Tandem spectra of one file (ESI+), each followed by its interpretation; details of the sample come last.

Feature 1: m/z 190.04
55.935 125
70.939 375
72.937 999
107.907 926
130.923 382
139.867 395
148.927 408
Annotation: Reads as inorganic or metal-containing ion. Retention 0.0 min.

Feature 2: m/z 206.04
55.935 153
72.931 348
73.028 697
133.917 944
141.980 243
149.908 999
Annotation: Reads as inorganic or metal-containing ion. Retention 0.0 min.

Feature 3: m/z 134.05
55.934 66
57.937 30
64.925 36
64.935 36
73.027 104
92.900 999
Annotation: Reads as inorganic or metal-containing ion. Retention 0.0 min.

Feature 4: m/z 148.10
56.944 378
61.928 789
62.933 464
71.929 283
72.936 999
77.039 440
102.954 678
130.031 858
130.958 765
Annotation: Reads as inorganic or metal-containing ion. A better scan would help confirm this. Retention 0.0 min.

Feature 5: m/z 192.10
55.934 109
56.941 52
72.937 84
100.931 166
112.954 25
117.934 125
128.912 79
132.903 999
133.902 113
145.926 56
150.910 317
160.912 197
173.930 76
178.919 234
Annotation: Reads as inorganic or metal-containing ion. Retention 0.0 min.

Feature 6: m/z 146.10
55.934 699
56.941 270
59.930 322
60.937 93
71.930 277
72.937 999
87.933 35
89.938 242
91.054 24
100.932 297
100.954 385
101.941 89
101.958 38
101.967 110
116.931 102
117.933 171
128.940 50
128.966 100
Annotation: Reads as inorganic or metal-containing ion. Retention 0.0 min.

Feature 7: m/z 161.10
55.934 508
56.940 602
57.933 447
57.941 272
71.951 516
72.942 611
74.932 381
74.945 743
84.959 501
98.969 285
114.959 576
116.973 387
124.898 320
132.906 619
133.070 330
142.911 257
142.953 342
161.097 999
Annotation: Reads as inorganic or metal-containing ion. A better scan would help confirm this. Retention 0.0 min.

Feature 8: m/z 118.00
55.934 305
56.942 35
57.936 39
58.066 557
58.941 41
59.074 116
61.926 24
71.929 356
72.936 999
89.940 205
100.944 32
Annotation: Reads as inorganic or metal-containing ion. Retention 0.0 min.

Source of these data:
Instrument: ABI Sciex 5600 TripleTOF
Run type: standard
Run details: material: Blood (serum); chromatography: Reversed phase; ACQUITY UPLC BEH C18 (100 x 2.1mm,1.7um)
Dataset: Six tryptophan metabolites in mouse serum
